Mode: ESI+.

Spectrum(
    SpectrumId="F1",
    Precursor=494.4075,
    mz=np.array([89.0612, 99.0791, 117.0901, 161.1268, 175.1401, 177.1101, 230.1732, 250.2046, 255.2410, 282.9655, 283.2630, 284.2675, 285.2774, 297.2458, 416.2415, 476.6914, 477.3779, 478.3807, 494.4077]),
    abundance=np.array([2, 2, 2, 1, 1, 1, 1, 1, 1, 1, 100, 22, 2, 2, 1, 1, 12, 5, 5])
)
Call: Ion formula C26H56NO7+; adduct and structure open. Some main peaks are unassigned, so the spectrum may be mixed. Eluted at 454 s.

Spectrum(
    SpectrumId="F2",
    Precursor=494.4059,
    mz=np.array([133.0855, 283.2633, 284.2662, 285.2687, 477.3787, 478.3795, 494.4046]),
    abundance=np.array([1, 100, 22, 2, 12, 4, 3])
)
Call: Ion formula C26H56NO7+; adduct and structure open. Some main peaks are unassigned, so the spectrum may be mixed. Eluted at 456 s.

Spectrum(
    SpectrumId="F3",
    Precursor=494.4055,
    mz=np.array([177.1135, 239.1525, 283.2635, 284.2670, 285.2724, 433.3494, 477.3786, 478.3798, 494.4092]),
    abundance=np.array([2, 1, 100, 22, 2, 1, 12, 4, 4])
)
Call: Ion formula C26H56NO7+; adduct and structure open. Some main peaks are unassigned, so the spectrum may be mixed. Eluted at 457 s.

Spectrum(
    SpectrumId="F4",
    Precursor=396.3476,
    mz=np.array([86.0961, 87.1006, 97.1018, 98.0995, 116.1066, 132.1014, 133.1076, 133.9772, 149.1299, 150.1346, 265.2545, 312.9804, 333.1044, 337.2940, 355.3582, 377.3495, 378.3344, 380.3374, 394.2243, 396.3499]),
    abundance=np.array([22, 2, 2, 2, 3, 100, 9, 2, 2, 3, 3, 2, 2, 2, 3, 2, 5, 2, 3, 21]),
    ion=["C5H12N+", "", "", "", "", "C6H14NO2+", "", "", "", "", "", "", "", "", "", "", "", "", "", "C24H46NO3+ precursor"]
)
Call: A weak lead: FA 18:1 amide of leucine, C24H45NO3, [M+H]+. This scan alone may not settle the call. Eluted at 460 s.

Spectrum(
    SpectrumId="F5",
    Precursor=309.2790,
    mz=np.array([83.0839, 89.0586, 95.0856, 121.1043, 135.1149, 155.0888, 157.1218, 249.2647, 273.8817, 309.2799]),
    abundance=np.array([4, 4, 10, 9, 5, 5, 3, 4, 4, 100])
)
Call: Ion formula C20H37O2+; adduct and structure open. Eluted at 463 s.

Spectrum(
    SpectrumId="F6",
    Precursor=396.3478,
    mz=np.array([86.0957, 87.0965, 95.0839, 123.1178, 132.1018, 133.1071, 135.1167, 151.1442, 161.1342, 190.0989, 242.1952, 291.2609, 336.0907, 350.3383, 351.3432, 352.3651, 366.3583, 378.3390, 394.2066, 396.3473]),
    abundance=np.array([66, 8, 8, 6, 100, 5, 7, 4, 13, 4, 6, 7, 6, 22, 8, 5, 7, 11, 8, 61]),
    ion=["C5H12N+", "", "", "", "C6H14NO2+", "", "C10H15+", "", "", "", "", "", "", "", "", "", "", "", "", "C24H46NO3+ precursor"]
)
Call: A weak lead: FA 18:1 amide of leucine, C24H45NO3, [M+H]+. This scan alone may not settle the call. Eluted at 463 s.

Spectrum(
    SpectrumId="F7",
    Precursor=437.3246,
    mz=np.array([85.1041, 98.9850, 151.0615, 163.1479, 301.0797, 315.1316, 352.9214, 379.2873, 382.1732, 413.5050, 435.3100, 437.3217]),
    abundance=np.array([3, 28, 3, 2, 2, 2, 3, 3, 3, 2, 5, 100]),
    ion=["", "", "", "C12H19+", "", "", "", "", "", "", "", "C24H46NaO5+ precursor"]
)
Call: Best ion formula, uncertain: C24H46NaO5+. Another ion of the same compound would help confirm this. Eluted at 465 s.

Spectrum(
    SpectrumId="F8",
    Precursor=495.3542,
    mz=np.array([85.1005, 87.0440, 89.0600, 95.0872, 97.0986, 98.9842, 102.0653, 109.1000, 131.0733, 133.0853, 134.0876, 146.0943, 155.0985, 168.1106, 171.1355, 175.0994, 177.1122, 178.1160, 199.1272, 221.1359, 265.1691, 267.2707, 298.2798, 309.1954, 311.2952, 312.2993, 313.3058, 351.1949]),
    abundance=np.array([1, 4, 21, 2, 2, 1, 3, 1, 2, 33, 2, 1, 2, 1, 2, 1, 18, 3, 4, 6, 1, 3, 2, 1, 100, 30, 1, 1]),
    ion=["", "C4H7O2+", "", "", "", "", "", "", "", "", "", "", "", "", "", "", "", "", "", "", "", "", "", "", "C20H39O2+", "", "", ""]
)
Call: Best ion formula, uncertain: C24H52N2O6P+. This scan alone may not settle the call. Eluted at 472 s.

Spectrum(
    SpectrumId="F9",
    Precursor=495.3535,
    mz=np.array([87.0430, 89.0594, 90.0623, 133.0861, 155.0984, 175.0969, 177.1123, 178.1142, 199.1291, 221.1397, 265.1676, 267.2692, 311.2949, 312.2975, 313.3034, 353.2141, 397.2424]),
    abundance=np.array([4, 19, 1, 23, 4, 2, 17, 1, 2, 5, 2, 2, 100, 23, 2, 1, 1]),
    ion=["", "", "", "", "", "", "", "", "", "", "", "", "C20H39O2+", "", "", "", ""]
)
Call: Best ion formula, uncertain: C24H52N2O6P+. This scan alone may not settle the call. Eluted at 473 s.

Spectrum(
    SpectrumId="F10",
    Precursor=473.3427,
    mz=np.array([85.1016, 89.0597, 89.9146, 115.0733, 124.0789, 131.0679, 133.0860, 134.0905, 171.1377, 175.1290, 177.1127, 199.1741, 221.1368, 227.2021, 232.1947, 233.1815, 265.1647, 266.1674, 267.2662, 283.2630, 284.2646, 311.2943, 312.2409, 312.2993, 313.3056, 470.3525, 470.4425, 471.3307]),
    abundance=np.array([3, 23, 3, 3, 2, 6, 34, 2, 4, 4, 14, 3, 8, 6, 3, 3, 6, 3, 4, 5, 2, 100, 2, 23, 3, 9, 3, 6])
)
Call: Fragments with one fitting formula: 89.0597 C4H9O2+. Possible markers: 89.0597 (polyethylene glycol unit). Eluted at 473 s.

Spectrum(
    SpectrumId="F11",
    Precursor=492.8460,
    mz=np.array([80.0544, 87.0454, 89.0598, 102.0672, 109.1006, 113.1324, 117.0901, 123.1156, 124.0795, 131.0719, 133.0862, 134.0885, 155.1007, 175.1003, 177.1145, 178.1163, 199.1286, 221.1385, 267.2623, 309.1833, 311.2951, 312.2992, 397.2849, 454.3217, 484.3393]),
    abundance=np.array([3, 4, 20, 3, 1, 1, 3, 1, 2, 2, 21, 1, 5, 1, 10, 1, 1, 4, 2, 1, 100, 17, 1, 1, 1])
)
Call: Fragments with one fitting formula: 89.0598 C4H9O2+. Possible markers: 89.0598 (polyethylene glycol unit). Eluted at 475 s.

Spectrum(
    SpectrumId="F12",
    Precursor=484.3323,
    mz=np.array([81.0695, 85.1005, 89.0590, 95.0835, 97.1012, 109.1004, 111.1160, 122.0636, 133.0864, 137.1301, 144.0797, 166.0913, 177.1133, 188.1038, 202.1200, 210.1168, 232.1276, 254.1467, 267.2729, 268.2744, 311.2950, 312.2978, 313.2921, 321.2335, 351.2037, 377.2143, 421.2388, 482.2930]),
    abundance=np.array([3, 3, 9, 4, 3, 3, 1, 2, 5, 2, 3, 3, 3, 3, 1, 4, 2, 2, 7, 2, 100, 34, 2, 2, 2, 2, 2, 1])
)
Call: Fragments with one fitting formula: 89.0590 C4H9O2+. Eluted at 475 s.

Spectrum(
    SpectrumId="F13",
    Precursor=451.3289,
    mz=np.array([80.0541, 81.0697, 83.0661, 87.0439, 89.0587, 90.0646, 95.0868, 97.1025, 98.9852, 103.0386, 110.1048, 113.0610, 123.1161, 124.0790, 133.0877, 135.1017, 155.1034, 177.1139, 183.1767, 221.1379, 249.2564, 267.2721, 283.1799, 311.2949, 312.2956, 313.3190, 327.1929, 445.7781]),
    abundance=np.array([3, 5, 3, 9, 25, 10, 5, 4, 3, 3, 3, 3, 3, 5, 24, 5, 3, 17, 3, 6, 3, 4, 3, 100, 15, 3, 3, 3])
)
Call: Fragments with one fitting formula: 87.0439 C4H7O2+, 81.0697 C6H9+. Eluted at 475 s.

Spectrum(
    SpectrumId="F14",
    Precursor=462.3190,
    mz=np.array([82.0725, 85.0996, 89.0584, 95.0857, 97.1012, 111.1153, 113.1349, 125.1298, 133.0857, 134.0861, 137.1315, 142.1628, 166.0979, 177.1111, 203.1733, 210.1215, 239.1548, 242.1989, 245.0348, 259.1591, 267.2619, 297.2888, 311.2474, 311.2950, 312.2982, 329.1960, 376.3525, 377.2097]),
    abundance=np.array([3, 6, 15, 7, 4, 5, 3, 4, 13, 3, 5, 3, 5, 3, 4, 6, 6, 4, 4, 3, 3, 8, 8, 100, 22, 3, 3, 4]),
    ion=["", "", "", "C7H11+", "", "", "", "", "", "", "C10H17+", "", "", "", "", "", "", "", "", "", "", "", "", "C20H39O2+", "", "", "", ""]
)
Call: Best ion formula, uncertain: C27H44NO5+. This scan alone may not settle the call. Eluted at 475 s.
Structure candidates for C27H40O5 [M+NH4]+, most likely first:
  CC1CCC2(OC1)OC1CC3C4CCC5CC(O)CCC5(C)C4C(=O)C(=O)C3(C)C1C2C (0.10)
  CC1COC2(OC3CC4C5CCC6CC(O)CCC6(C)C5CC(=O)C4(C)C3C2C)C(=O)C1 (0.07)
  Nummularogenin, CC1CCC2(OC1)OC1CC3C4CCC5CC(O)C(=O)CC5(C)C4CC(=O)C3(C)C1C2C (0.03)
  not listed (0.80)

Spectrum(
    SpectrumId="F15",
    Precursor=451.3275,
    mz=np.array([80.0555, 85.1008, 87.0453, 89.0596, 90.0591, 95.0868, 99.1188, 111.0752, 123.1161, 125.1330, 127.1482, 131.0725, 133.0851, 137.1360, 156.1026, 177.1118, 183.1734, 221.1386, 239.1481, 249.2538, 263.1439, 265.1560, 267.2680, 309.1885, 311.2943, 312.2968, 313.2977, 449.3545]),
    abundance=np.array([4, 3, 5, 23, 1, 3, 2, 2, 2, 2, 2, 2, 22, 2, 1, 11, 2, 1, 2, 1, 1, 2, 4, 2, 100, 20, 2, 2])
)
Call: Ranked ion formulas (unconfirmed): C23H47O8+ (score 0.40, explains 51%). Fragments with one fitting formula: 89.0596 C4H9O2+. Possible markers: 89.0596 (polyethylene glycol unit). Eluted at 476 s.

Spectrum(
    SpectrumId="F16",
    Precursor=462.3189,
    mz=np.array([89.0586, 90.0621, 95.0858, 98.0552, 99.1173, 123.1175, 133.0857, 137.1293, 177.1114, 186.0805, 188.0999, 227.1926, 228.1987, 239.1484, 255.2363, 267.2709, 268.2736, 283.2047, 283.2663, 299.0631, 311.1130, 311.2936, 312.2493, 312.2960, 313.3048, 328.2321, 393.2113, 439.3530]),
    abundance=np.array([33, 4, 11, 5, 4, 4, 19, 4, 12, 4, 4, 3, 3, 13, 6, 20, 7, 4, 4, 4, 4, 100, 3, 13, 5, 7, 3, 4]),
    ion=["", "", "C7H11+", "", "", "C9H15+", "", "", "", "", "", "", "", "", "", "", "", "C20H27O+", "", "", "", "C20H39O2+", "", "", "", "", "", ""]
)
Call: Best ion formula, uncertain: C27H44NO5+. This scan alone may not settle the call. Eluted at 477 s.
Structure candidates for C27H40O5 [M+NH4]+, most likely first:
  CC1COC2(OC3CC4C5CCC6CC(O)CCC6(C)C5CC(=O)C4(C)C3C2C)C(=O)C1 (0.08)
  Nummularogenin, CC1CCC2(OC1)OC1CC3C4CCC5CC(O)C(=O)CC5(C)C4CC(=O)C3(C)C1C2C (0.03)
  not listed (0.89)

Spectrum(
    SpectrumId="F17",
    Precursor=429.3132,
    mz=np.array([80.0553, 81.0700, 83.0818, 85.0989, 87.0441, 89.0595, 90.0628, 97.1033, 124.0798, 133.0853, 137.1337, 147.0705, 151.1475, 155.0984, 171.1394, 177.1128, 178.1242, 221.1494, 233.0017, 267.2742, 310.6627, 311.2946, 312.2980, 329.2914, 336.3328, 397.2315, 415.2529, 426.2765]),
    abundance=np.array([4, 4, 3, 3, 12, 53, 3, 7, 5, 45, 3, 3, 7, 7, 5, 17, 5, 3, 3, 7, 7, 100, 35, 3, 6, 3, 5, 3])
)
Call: Fragments with one fitting formula: 151.1475 C11H19+, 89.0595 C4H9O2+, 87.0441 C4H7O2+. Possible markers: 89.0595 (polyethylene glycol unit). Eluted at 477 s.

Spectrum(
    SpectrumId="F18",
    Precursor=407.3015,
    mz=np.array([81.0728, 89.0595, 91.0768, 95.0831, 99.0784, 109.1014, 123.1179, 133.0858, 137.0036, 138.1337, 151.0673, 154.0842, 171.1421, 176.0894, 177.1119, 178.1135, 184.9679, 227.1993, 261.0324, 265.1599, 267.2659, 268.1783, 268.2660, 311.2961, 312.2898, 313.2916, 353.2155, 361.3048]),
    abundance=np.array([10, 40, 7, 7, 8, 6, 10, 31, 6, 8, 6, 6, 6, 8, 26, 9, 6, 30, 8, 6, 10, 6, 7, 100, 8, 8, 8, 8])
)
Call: Best ion formula, uncertain: C21H43O7+. This scan alone may not settle the call. Eluted at 478 s.

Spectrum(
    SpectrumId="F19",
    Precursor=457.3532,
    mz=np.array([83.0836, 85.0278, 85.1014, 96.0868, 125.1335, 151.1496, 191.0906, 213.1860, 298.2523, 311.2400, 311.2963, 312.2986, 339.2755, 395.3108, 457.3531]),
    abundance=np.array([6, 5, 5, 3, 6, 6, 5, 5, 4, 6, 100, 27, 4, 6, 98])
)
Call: Best ion formula, uncertain: C26H49O6+. This scan alone may not settle the call. Eluted at 484 s.

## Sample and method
Species: Homo sapiens
Instrument: maXis
Study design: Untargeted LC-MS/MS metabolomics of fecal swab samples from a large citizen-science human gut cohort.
Material: feces
Clinical group: healthy
Extract: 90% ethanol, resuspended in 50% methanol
Data set: AmericanGut3K dataset
